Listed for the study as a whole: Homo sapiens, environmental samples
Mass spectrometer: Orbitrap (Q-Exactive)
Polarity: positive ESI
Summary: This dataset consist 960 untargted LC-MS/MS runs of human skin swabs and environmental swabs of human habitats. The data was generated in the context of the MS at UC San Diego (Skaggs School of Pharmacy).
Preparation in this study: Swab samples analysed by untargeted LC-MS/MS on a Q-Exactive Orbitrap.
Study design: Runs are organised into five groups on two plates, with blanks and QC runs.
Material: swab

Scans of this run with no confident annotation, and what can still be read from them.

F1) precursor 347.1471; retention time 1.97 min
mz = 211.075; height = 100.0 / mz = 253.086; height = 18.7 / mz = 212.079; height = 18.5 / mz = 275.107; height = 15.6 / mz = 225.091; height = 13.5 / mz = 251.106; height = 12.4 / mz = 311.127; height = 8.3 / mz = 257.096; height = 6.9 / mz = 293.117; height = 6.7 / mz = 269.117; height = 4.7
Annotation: Tentatively Oc1ccc2cc1-c1cc(ccc1O)CC(O)C(O)CC(O)C(O)C2 or a related isomer (C19H22O6, [M+H]+).
Candidates for C19H22O6 [M+H]+, with the chance of each: Oc1ccc2cc1-c1cc(ccc1O)CC(O)C(O)CC(O)C(O)C2 (0.35); Oc1ccc2cc1-c1cc(ccc1O)CC(O)C(O)C(O)CC(O)C2 (0.11); other (0.54)
Peak assignments: 311.127: C19H19O4+ (loss of 2 H2O); 293.117: C19H17O3+ (loss of 3 H2O); 275.107: C19H15O2+ (loss of H8O4); 269.117: C17H17O3+ (loss of C2H6O3); 257.096: C19H13O+ (loss of H10O5); 253.086: C16H13O3+ (loss of C3H10O3); 251.106: C17H15O2+ (loss of C2H8O4); 225.091: C15H13O2+ (loss of C4H10O4); 211.075: C14H11O2+ (loss of C5H12O4)

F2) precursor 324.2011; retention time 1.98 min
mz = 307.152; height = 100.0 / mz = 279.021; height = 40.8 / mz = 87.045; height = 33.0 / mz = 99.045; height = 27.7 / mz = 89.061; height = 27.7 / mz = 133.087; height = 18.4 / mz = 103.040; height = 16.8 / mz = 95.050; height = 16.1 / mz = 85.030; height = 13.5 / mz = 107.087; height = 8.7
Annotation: Small ions: 99.045 C5H7O2+, 87.045 C4H7O2+. No confident formula. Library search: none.

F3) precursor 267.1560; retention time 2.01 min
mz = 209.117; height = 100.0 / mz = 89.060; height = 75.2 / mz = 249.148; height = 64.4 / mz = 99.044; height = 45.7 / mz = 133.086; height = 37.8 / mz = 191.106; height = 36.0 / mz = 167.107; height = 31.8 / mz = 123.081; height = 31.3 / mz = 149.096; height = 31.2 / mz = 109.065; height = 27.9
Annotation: Small ions: 99.044 C5H7O2+, 89.060 C4H9O2+. Often a marker: 89.060 (polyethylene glycol unit); isomers are possible. No confident formula. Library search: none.

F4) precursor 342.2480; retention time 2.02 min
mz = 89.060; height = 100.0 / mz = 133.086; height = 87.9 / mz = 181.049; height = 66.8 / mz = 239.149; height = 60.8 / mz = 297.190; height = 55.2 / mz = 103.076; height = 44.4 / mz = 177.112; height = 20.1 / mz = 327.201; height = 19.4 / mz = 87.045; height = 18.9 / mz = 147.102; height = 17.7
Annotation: C15H36NO7+; most likely C15H32O7 as [M+NH4]+. No structure assigned.
Peak assignments: 297.190: C13H29O7+ (loss of C2H7N); 239.149: C10H23O6+ (loss of C5H13NO); 177.112: C8H17O4+ (loss of C7H19NO3); 147.102: C7H15O3+ (loss of C8H21NO4); 103.076: C5H11O2+; 89.060: C4H9O2+; 87.045: C4H7O2+

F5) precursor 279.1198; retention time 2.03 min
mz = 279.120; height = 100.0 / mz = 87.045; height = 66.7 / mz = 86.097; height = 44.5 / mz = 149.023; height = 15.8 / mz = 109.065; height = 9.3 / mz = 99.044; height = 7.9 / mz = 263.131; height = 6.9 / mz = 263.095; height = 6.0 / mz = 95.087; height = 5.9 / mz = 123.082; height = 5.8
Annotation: Small ions: 109.065 C7H9O+, 99.044 C5H7O2+, 87.045 C4H7O2+, 86.097 C5H12N+. Often a marker: 86.097 (leucine or isoleucine immonium); isomers are possible. No confident formula. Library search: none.

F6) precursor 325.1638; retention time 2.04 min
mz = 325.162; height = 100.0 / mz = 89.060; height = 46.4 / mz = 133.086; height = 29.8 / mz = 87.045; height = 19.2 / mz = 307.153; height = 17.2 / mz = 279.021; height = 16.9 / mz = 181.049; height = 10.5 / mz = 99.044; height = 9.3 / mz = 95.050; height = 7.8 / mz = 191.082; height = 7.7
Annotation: Best ion formula, uncertain: C15H26NaO6+. This scan alone may not settle the call.
Peak assignments: 325.162: C15H26NaO6+ precursor; 307.153: C15H24NaO5+ (loss of H2O); 99.044: C5H7O2+; 95.050: C6H7O+; 89.060: C4H9O2+; 87.045: C4H7O2+

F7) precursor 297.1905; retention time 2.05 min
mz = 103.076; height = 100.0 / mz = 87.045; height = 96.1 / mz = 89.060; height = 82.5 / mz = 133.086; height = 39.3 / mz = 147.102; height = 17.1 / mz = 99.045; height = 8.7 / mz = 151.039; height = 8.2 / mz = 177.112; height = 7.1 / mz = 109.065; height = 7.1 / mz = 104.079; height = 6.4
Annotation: Tentatively hexaethylene glycol monomethyl ether, COCCOCCOCCOCCOCCOCCO (C13H28O7, [M+H]+).
Candidates for C13H28O7 [M+H]+, with the chance of each: hexaethylene glycol monomethyl ether, COCCOCCOCCOCCOCCOCCO (0.60); other (0.40)
Peak assignments: 177.112: C8H17O4+ (loss of C5H12O3); 147.102: C7H15O3+ (loss of C6H14O4); 109.065: C7H9O+ (loss of C6H20O6); 103.076: C5H11O2+ (loss of C8H18O5); 99.045: C5H7O2+ (loss of C8H22O5); 89.060: C4H9O2+; 87.045: C4H7O2+

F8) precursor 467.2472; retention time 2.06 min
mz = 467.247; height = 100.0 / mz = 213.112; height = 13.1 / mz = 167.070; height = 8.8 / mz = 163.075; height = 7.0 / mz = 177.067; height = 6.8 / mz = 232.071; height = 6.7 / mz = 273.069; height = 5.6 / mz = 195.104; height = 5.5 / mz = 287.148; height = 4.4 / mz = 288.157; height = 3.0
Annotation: C19H40NaO11+; most likely C19H40O11 as [M+Na]+. No structure assigned. Another ion of the same compound would help confirm this.
Peak assignments: 467.247: C19H40NaO11+ precursor; 213.112: C11H17O4+; 167.070: C9H11O3+; 163.075: C10H11O2+
